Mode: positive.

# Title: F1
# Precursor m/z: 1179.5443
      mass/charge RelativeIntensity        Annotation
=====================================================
         481.3324              1000       C31H45O4+
         453.3391               648       C30H45O3+
         499.3422               521       C31H47O5+
         482.3384               428
         247.1688               282       C16H23O2+
         435.3257               241       C30H43O2+
         441.3014               173       C28H41O4+
         207.1756               172        C14H23O+
         189.1649               170         C14H21+
         163.0607               164        C6H11O5+
         454.3387               157
         500.3447               157
         149.1335               140         C11H17+
         145.0507               137         C6H9O4+
         205.1607                97
         233.1543                93       C15H21O2+
         141.0204                89
         203.1805                75         C15H23+
         469.3315                75       C30H45O4+
         657.3588                75
         436.3295                72
         321.0833                71      C12H17O10+
         455.3424                68
         215.1846                67
         393.3155                66        C28H41O+
         245.1572                65
         159.0277                64
         221.1555                63       C14H21O2+
Annotation: C55H87O27+; most likely C55H86O27 as [M+H]+. No structure assigned. Retention 4.4 min.

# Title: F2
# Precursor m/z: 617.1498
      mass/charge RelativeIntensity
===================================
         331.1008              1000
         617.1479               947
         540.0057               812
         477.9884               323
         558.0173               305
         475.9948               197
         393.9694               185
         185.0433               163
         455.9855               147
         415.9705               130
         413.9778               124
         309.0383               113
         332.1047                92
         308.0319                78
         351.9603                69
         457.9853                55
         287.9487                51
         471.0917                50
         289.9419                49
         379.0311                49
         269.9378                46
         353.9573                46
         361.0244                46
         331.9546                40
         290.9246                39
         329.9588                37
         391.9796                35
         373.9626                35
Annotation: [M+Na]+ of C27H30O15; a weak lead is kaempferol-3-O-rutinoside, CC1OC(OCC2OC(Oc3c(-c4ccc(O)cc4)oc4cc(O)cc(O)c4c3=O)C(O)C(O)C2O)C(O)C(O)C1O or something close to it. Much of the strong signal is not assigned to this ion. Retention 3.8 min.

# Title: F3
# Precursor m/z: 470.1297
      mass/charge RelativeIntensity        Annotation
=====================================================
         162.0550              1000        C9H8NO2+
         190.0507               244       C10H8NO3+
         163.0595               162
         222.0744               137
         127.0403                55         C6H7O3+
Annotation: Ion formula probably C20H24NO12+. Retention 2.8 min.

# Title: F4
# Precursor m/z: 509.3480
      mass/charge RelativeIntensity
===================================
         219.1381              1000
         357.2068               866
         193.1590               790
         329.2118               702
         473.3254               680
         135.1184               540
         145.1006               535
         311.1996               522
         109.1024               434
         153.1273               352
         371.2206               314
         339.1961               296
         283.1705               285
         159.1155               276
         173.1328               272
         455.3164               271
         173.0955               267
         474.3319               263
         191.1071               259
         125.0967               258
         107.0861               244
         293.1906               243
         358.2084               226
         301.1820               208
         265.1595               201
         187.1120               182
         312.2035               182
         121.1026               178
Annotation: C29H49O7+; most likely C29H48O7 as [M+H]+. No structure assigned. Retention 4.5 min.

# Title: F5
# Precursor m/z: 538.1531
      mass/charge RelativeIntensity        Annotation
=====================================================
         538.1537              1000 C22H29NNaO13+ (precursor)
         244.0574               170    C11H11NNaO4+
         317.0816                42       C20H13O4+
         245.0625                32
Annotation: C22H29NNaO13+; most likely C22H29NO13 as [M+Na]+. No structure assigned. Retention 1.0 min.

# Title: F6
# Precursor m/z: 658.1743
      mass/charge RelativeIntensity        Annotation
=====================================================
         658.1750              1000 C29H33NNaO15+ (precursor)
         437.1049                83
         244.0555                65
         406.1154                48      C19H20NO9+
Annotation: Ion formula probably C29H33NNaO15+. This ion alone may not settle the call. Retention 3.5 min.

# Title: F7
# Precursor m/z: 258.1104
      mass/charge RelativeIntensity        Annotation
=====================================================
         140.0685              1000
         125.0000               735        C2H6O4P+
         184.0739               514      C5H15NO4P+
         104.1075               387        C5H14NO+
          86.0970               171         C5H12N+
          98.9845               105          H4O4P+
         166.0635                52      C5H13NO3P+
         141.0715                46
         258.1113                40 C8H21NO6P+ (precursor)
Annotation: Composition C8H21NO6P+; not identified further. Likely class: Glycerophospholipids. Retention 0.2 min.

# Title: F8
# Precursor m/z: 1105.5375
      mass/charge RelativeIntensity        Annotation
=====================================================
         451.3212              1000       C30H43O3+
         469.3315               551       C30H45O4+
         145.0493               542         C6H9O4+
         163.0608               465        C6H11O5+
         207.1747               422        C14H23O+
         452.3239               322
         133.0506               296         C5H9O4+
         295.1026               271       C11H19O9+
         325.1131               229      C12H21O10+
         423.3269               209       C29H43O2+
         259.0815               198       C11H15O7+
         470.3352               182
         127.0401               121         C6H7O3+
         411.2883               117       C27H39O3+
         405.3166               112        C29H41O+
         241.0717               110       C11H13O6+
         189.1631               106
         203.1789                86         C15H23+
         223.0618                76       C11H11O5+
         149.1325                65         C11H17+
         424.3280                61
         453.3282                61
         215.1826                60
          85.0293                58         C4H5O2+
         208.1783                56
         439.3197                56       C29H43O3+
         115.0407                52
          97.0293                49         C5H5O2+
Annotation: [M+H]+ of C53H84O24; probably Saponarioside L, CC1(C)CCC2(C(=O)OC3OC(COC4OC(CO)C(O)C(O)C4O)C(O)C(OC4OC(CO)C(O)C(O)C4O)C3O)CCC3(C)C(=CCC4C5(C)CCC(OC6OCC(O)C(O)C6O)C(C)(C(=O)O)C5CCC43C)C2C1 or a near isomer. Retention 4.6 min.

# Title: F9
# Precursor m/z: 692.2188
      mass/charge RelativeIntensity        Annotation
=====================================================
         177.0550              1000        C10H9O3+
         222.0765               700      C11H12NO4+
         162.0555               668        C9H8NO2+
         190.0505               415       C10H8NO3+
         291.0869               322       C15H15O6+
         167.0343               269         C8H7O4+
         245.0810               235       C14H13O4+
          97.0291               228         C5H5O2+
         178.0589               100
         223.0792                97
         145.0286                78         C9H5O2+
         189.0919                62       C12H13O2+
         217.0874                60       C13H13O3+
         292.0905                57
         309.0975                57       C15H17O7+
         163.0591                55
         227.0705                51       C14H11O3+
         191.0544                43
         149.0243                38
         273.0764                37
         168.0387                32
Annotation: Ion formula probably C32H38NO16+. Retention 3.8 min.

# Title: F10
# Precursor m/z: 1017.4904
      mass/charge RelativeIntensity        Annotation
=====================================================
         481.3319              1000       C31H45O4+
         453.3374               956       C30H45O3+
         247.1696               535       C16H23O2+
         499.3408               469
         482.3361               408
         435.3246               367
         454.3407               336
         207.1752               266        C14H23O+
         149.1333               229         C11H17+
         441.3000               211       C28H41O4+
         189.1651               200         C14H21+
         141.0187               193         C6H5O4+
         205.1590               189        C14H21O+
         500.3426               175
         233.1539               164       C15H21O2+
         145.0502               160         C6H9O4+
         395.2949               157       C27H39O2+
         159.0298               144         C6H7O5+
         163.0602               141        C6H11O5+
         436.3291               118
         248.1718               115
         469.3334               113       C30H45O4+
         215.1799               108         C16H23+
         393.3193               107
         161.1328               105         C12H17+
         421.3089                92
         245.1533                85       C16H21O2+
         207.1385                83       C13H19O2+
Annotation: C49H77O22+; most likely C49H76O22 as [M+H]+. No structure assigned. Retention 4.5 min.
Ranked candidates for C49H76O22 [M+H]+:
  COC(=O)C1(C)CCC2(C(=O)OC3OC(CO)C(O)C(O)C3O)CCC3(C)C(=CCC4C5(C)CCC(OC6OC(C(=O)O)C(O)C(OC7OC(CO)C(O)C(O)C7O)C6O)C(C)(CO)C5CCC43C)C2C1 (in silico) (0.07)
  COC(=O)C1(C)CCC2(C(=O)OC3OC(CO)C(O)C(O)C3O)CCC3(C)C(=CCC4C5(C)CCC(OC6OC(C(=O)O)C(O)C(O)C6OC6OC(CO)C(O)C(O)C6O)C(C)(CO)C5CCC43C)C2C1 (in silico) (0.06)
  not listed (0.87)

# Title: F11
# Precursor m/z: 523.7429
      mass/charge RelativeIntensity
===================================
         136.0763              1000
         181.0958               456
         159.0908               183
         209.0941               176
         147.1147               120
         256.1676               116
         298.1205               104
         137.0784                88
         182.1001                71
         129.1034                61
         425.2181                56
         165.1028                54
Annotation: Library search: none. Formula: undetermined. Small ions: 136.0763 C8H10NO+, 129.1034 C6H13N2O+. Often a marker: 136.0763 (tyrosine immonium); isomers are possible. Retention 4.2 min.

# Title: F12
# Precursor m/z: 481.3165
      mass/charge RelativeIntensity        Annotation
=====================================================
         445.2958              1000       C27H41O5+
         165.1277               828        C11H17O+
         371.2224               826
         427.2845               565       C27H39O4+
         125.0967               370         C8H13O+
         173.0964               332        C12H13O+
         446.2987               322
         409.2739               319       C27H37O3+
         283.1705               314
         301.1794               287
         191.1073               252       C12H15O2+
         107.0863               241          C8H11+
         319.1908               222       C19H27O4+
         265.1595               213
         372.2257               199
         187.1120               199        C13H15O+
         313.2177               186
         331.2267               186       C21H31O3+
         428.2870               184
         145.1017               166         C11H13+
         159.1174               163         C12H15+
         135.1174               160         C10H15+
         123.0805               156         C8H11O+
         303.1963               151       C19H27O3+
         249.1497               149       C15H21O3+
         353.2107               149
         295.2053               146
         205.1228               141       C13H17O2+
Annotation: [M+H]+ of C27H44O7; probably Ecdysterone, CC(C)(O)CCC(O)C(C)(O)C1CCC2(O)C3=CC(=O)C4CC(O)C(O)CC4(C)C3CCC12C or a near isomer. Retention 3.8 min.
Ranked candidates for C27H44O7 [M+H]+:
  CC(C(O)C(O)CC(C)(C)O)C1CCC2(O)C3=CC(=O)C4CC(O)C(O)CC4(C)C3CCC12C (0.30)
  Ecdysterone, CC(C)(O)CCC(O)C(C)(O)C1CCC2(O)C3=CC(=O)C4CC(O)C(O)CC4(C)C3CCC12C (0.30)
  CC(C1CCC2(O)C3=CC(=O)C4CC(O)C(O)CC4(C)C3CCC12C)C(O)(O)CCC(C)(C)O (0.04)
  25S-Inokosterone, CC(CO)CCC(O)C(C)(O)C1CCC2(O)C3=CC(=O)C4CC(O)C(O)CC4(C)C3CCC12C (0.04)
  not listed (0.32)

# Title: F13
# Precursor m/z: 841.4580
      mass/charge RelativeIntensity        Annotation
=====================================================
         481.3324              1000       C31H45O4+
         207.1747               910        C14H23O+
         435.3266               657       C30H43O2+
         453.3372               562       C30H45O3+
         247.1691               466       C16H23O2+
         189.1646               411         C14H21+
         482.3367               398
         145.0497               306         C6H9O4+
         233.1532               290       C15H21O2+
         499.3440               266       C31H47O5+
         149.1332               255         C11H17+
         454.3424               221
         436.3284               196
         203.1803               184         C15H23+
         393.3104               165
         245.1537               162       C16H21O2+
         469.3343               153       C30H45O4+
         187.1477               151         C14H19+
         207.1401               141
         205.1588               140        C14H21O+
         163.0613               134        C6H11O5+
         500.3439               132
         161.1302               129
         190.1665               129
         221.1552               125       C14H21O2+
         215.1771               123
         201.1632               122
         208.1806               121
Annotation: [M+H]+ of C43H68O16; a weak lead is COC(=O)C1(C)CCC2(C(=O)OC3OC(CO)C(O)C(O)C3O)CCC3(C)C(=CCC4C5(C)CCC(OC6OC(CO)C(O)C(O)C6O)C(C)(CO)C5CCC43C)C2C1 or something close to it. Retention 4.5 min.
Ranked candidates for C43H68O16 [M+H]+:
  COC(=O)C1(C)CCC2(C(=O)OC3OC(CO)C(O)C(O)C3O)CCC3(C)C(=CCC4C5(C)CCC(OC6OC(CO)C(O)C(O)C6O)C(C)(CO)C5CCC43C)C2C1 (0.35)
  CC(=O)C12CCC(C)(C)CC1C1=CCC3C4(C)CC(O)C(OC5OC(CO)C(O)C(O)C5OC5OC(CO)C(O)C(O)C5O)C(C)(C(=O)O)C4CCC3(C)C1(CO)CC2 (0.04)
  not listed (0.61)

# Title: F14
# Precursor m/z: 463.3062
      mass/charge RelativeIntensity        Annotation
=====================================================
         301.1791              1000       C19H25O3+
         445.2945               974       C27H41O5+
         165.1283               596        C11H17O+
         287.0557               386
         427.2821               369
         446.2984               294
         409.2738               279       C27H37O3+
         302.1873               277      C19H26O3+•
         283.1698               258
         353.2163               237
         371.2224               237
         173.0971               226        C12H13O+
         249.1507               203       C15H21O3+
         187.1122               200        C13H15O+
         329.2126               198       C21H29O3+
         125.0970               184         C8H13O+
         303.1925               155
         191.1096               150
         123.0802               143         C8H11O+
          99.0813               138         C6H11O+
         299.1657               120
         311.2030               116
         265.1556               112
         428.2911               109      C27H40O4+•
         391.2615               107
         135.1181               105         C10H15+
         330.2122               105
         145.0993                92
Annotation: [M+H-H2O]+ of C27H44O7; a weak lead is Ecdysterone, CC(C)(O)CCC(O)C(C)(O)C1CCC2(O)C3=CC(=O)C4CC(O)C(O)CC4(C)C3CCC12C or something close to it. Retention 3.8 min.
Ranked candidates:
  CC(C)(O)CCC(O)C(C)(O)C1CCC2C3=CC(=O)C4CC(O)C(O)CC4(C)C3=CCC21C as [M+H]+ (0.05)
  CC(C)(O)CCC(O)C(C)(O)C1CCC23CC12CCC1C3=CC(=O)C2CC(O)C(O)CC21C as [M+H]+ (0.03)
  Ecdysterone, CC(C)(O)CCC(O)C(C)(O)C1CCC2(O)C3=CC(=O)C4CC(O)C(O)CC4(C)C3CCC12C as [M+H-H2O]+ (0.03)
  not listed (0.89)

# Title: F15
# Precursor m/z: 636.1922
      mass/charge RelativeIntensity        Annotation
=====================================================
         162.0548              1000        C9H8NO2+
         222.0769               855      C11H12NO4+
         190.0501               573       C10H8NO3+
          97.0295               464         C5H5O2+
         121.0297               177         C7H5O2+
         223.0786               146
         217.0503                80        C12H9O4+
         163.0576                78
         191.0542                52
         232.0571                31
Annotation: Ion formula probably C29H34NO15+. Retention 3.4 min.

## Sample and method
Source given for the study: food metagenome
MS platform: maXis
Study design: Food and beverage samples from Italy, including plants, insects, dairy and processed foods, were profiled by untargeted LC-MS/MS after ethanol-water extraction. The design is a survey of many food types, with no treatment groups.
This injection: extract: ethanol-water (19:1); method: C18 reverse phase, positive ESI, maXis Impact HD; material: quinoa seeds; food source: plant
Dataset: GFOP - Food - Italy - Italy plate2
